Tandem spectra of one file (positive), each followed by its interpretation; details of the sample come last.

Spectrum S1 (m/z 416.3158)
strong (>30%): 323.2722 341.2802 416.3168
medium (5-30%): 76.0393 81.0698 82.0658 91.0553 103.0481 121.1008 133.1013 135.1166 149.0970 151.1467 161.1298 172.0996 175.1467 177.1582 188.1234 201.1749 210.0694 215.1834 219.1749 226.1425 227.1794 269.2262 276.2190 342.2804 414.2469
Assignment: [M+H-H2O]+ of C26H43NO4; a weak lead is Glycolithocholic acid, CC(CCC(=O)NCC(=O)O)C1CCC2C3CCC4CC(O)CCC4(C)C3CCC12C or something close to it. Elutes at 325 s.

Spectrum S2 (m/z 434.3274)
strong (>30%): 341.2842 [C24H37O+ (loss of C2H7NO3)] 416.3117 [C26H42NO3+ (loss of H2O)] 417.3192 [C26H43NO3+•]
medium (5-30%): 76.0393 [C2H6NO2+] 93.0687 [C7H9+] 109.1003 [C8H13+] 133.1007 [C10H13+] 147.1157 [C11H15+] 159.1153 [C12H15+] 177.1274 [C12H17O+] 187.1491 213.1603 215.1864 277.0026 294.2076 303.2326 320.2165 323.2722 [C24H35+] 324.2764 342.2880 351.1315 369.1452 387.1496 399.3251 405.1638 406.1677 423.1667 434.3240 [C26H44NO4+ (precursor)]
Assignment: [M+H]+ of C26H43NO4; best candidate, uncertain: Glycolithocholic acid, CC(CCC(=O)NCC(=O)O)C1CCC2C3CCC4CC(O)CCC4(C)C3CCC12C. Likely class: Steroids and steroid derivatives. Estimated probability 0.51. Elutes at 326 s.
Possible structures for C26H43NO4 [M+H]+ (probability): 0.51 Glycolithocholic acid, CC(CCC(=O)NCC(=O)O)C1CCC2C3CCC4CC(O)CCC4(C)C3CCC12C | 0.03 CC(CC(O)C(=O)NCC(=O)O)C1CCC2C3CCC4CCCCC4(C)C3CCC12C | 0.46 not listed

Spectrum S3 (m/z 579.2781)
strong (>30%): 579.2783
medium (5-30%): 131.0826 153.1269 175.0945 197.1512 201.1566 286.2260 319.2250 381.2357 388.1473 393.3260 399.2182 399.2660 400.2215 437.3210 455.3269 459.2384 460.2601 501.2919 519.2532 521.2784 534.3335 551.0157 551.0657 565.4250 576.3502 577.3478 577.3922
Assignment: Tentative composition C28H44NaO11+. This scan alone may not settle the call. Elutes at 327 s.

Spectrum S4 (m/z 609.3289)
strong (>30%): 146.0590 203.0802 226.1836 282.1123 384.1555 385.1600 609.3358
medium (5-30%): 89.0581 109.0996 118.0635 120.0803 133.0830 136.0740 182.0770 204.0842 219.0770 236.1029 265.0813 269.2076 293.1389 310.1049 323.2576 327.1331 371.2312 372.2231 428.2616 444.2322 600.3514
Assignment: Fragments with one fitting formula: 120.0803 C8H10N+, 89.0581 C4H9O2+. Elutes at 326 s.

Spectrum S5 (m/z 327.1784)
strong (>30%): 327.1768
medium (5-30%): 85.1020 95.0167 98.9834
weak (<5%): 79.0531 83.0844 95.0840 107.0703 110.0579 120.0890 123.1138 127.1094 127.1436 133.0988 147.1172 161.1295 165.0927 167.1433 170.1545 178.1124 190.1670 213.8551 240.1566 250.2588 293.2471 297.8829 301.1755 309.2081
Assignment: Fragments with one fitting formula: 107.0703 C4H11O3+, 83.0844 C6H11+, 79.0531 C6H7+. Elutes at 333 s.

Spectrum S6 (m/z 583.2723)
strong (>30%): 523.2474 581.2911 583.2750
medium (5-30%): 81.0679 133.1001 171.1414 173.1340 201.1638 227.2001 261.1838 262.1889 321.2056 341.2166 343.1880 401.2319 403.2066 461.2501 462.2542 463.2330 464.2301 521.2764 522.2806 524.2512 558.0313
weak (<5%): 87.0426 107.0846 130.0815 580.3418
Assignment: Neutral losses: C2H4O2 to 523.2474. Fragments with one fitting formula: 133.1001 C10H13+. Elutes at 334 s.

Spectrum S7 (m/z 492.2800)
strong (>30%): 175.1473 [C13H19+] 415.2334
medium (5-30%): 105.0669 119.0839 [C9H11+] 133.0985 134.1033 171.1339 174.1052 176.1477 191.1488 235.1650 353.2285 [C20H33O5+] 355.2139 [C22H29NO3+•] 413.2569 416.2335 419.1693 453.1450 475.2854 489.2619 490.2924
weak (<5%): 109.1012 [C8H13+] 149.0977 151.1134 174.1358 215.1791 [C16H23+] 233.1874 [C16H25O+] 427.2537 438.1950
Assignment: Likely formula C23H38O10 ([M+NH4]+, ion C23H42NO10+). This scan alone may not settle the call. Estimated probability 0.87. Elutes at 333 s.

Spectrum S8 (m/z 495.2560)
strong (>30%): 495.2546 [C24H40NaO9+ (precursor)]
medium (5-30%): 81.0703 [C6H9+] 119.0839 [C9H11+] 133.1012 [C10H13+] 135.1177 139.1081 [C7H16NaO+] 159.1168 [C12H15+] 161.1254 175.1470 [C13H19+] 203.1781 [C15H23+] 215.1798 217.1942 [C16H25+] 315.1908 [C18H28NaO3+] 316.2032 375.2133 377.1938 435.2318 [C22H36NaO7+ (loss of C2H4O2)] 436.2323 437.2087 [C21H34NaO8+ (loss of C3H6O)] 438.2195 471.1842 493.2437 493.3169
weak (<5%): 154.9257 237.1529 254.1786 273.0920 [C10H18NaO7+] 416.3076
Assignment: Tentative composition C24H40NaO9+. This scan alone may not settle the call. Estimated probability 0.78. Elutes at 327 s.

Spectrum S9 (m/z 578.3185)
strong (>30%): 145.0995 [C11H13+] 201.1618 [C15H21+] 261.1804 441.2452 [C23H37O8+] 499.2879 [C26H43O9+ (loss of CH5NO3)] 501.2708 502.2799 [C21H44NO12+ (loss of C6H4)]
medium (5-30%): 87.0409 95.0874 105.0691 [C8H9+] 117.0702 [C9H9+] 119.0852 [C9H11+] 125.0939 131.0854 [C10H11+] 135.1187 147.1173 202.1663 241.1919 [C18H25+] 259.2024 [C18H27O+] 321.2039 [C19H29O4+] 379.2451 [C22H35O5+] 401.2259 419.1738 [C18H29NO10+•] 439.2638 [C24H39O7+] 461.2470 521.2747 576.3350 578.3193 [C27H48NO12+ (precursor)]
Assignment: Tentative composition C27H48NO12+. This scan alone may not settle the call. Estimated probability 0.80. Elutes at 334 s.

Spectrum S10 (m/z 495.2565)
strong (>30%): 175.1478 [C13H19+] 495.2545
medium (5-30%): 95.0864 119.0852 [C9H11+] 133.0986 145.0994 [C11H13+] 147.1162 [C11H15+] 148.1150 149.1292 176.1514 233.1922 258.9961 275.1823 [C14H27O5+] 295.1916 317.1790 317.1978 355.2189 369.1389 375.2134 377.1895 [C19H30NaO6+] 387.1508 415.2265 [C19H36NaO8+ (loss of C5H4O)] 416.2360 435.2466 437.2128 459.8341 461.3182 493.2496
Assignment: Tentative composition C24H40NaO9+. This scan alone may not settle the call. Estimated probability 0.68. Elutes at 326 s.

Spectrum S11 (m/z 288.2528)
strong (>30%): 226.2149 [C14H28NO+ (loss of C2H6O2)]
medium (5-30%): 106.0822 184.2037 [C12H26N+] 227.2179 240.2767 246.2371 288.2494 [C16H34NO3+ (precursor)]
weak (<5%): 87.9300 88.0750 113.0582 151.1409 164.0717 194.1976 210.2182 228.2304 235.0627 247.2443 262.0191 265.2141
Assignment: Likely formula C16H33NO3 ([M+H]+, ion C16H34NO3+). This scan alone may not settle the call. Estimated probability 0.84. Elutes at 326 s.
Possible structures for C16H33NO3 [M+H]+ (probability): 0.30 Lauryl diethanolamide, CCCCCCCCCCCC(=O)N(CCO)CCO | 0.10 N-[2-(2-hydroxyethoxy)ethyl]dodecanamide, CCCCCCCCCCCC(=O)NCCOCCO | 0.03 N-decyl-4-(2-hydroxyethoxy)butanamide, CCCCCCCCCCNC(=O)CCCOCCO | 0.57 not listed

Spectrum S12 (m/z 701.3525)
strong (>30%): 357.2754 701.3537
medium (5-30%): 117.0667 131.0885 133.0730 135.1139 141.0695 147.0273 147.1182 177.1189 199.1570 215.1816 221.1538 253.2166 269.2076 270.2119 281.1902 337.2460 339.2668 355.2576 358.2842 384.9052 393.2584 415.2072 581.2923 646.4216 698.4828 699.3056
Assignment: Fragments with one fitting formula: 141.0695 C11H9+. Ranked ion formulas (unconfirmed): C37H51F2N4O5S+, score 0.22. Elutes at 327 s.

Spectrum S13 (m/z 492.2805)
strong (>30%): 119.0858 [C9H11+] 133.1004 [C10H13+] 147.1177 175.1482 [C13H19+] 233.1883 [C16H25O+] 235.1706 293.2139 [C21H27N+•] 295.1938 353.2273 355.2149 413.2525 [C22H37O7+ (loss of CH5NO3)] 415.2317 [C21H35O8+ (loss of C2H7NO2)] 435.2326
medium (5-30%): 81.0694 [C6H9+] 93.0693 [C7H9+] 145.1008 [C11H13+] 159.1129 215.1785 [C16H23+] 251.2003 [C16H27O2+] 294.2058 [C17H28NO3+] 315.1936 [C20H27O3+] 354.2320 356.2195 375.2168 [C22H31O5+] 416.2384 [C21H36O8+•] 421.1311 426.1416 490.3600
Assignment: The ion is C23H42NO10+. This scan alone may not settle the call. Estimated probability 0.92. Elutes at 325 s.

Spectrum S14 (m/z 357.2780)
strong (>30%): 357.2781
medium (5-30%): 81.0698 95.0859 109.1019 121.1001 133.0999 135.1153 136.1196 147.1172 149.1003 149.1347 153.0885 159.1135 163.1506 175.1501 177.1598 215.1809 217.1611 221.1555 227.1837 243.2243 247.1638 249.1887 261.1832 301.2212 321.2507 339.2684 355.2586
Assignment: The ion is C24H37O2+. Elutes at 327 s.

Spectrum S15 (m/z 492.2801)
strong (>30%): 175.1469 [C13H19+] 415.2337
medium (5-30%): 119.0856 [C9H11+] 133.0998 [C10H13+] 147.1158 [C11H15+] 176.1505 355.2113 [C19H31O6+] 416.2351
weak (<5%): 81.0677 95.0854 [C7H11+] 105.0737 117.0695 [C9H9+] 120.0862 121.0973 137.0943 149.0981 171.1362 193.1566 215.1786 233.1906 235.1725 293.2096 296.1996 353.2340 357.2628 394.2197 426.1476 435.2314
Assignment: Likely formula C23H38O10 ([M+NH4]+, ion C23H42NO10+). Likely class: Carboxylic acids and derivatives. Estimated probability 0.85. Elutes at 331 s.
Possible structures for C23H38O10 [M+NH4]+ (probability): 0.09 (4,6,7,9-tetraacetyloxy-5-propyldecan-2-yl) acetate, CCCC(C(CC(C)OC(C)=O)OC(C)=O)C(OC(C)=O)C(CC(C)OC(C)=O)OC(C)=O | 0.05 CCCC(CC(CC(CC(CC(C)OC(C)=O)OC(C)=O)OC(C)=O)OC(C)=O)OC(C)=O (in silico) | 0.86 not listed

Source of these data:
Species: Homo sapiens
MS platform: maXis impact HD
Method: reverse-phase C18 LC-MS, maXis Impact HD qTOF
Extract: 90% ethanol-water
Material: stool (fecal swab)
Data set: American Gut Phase 1 - Metabolomics
Accession: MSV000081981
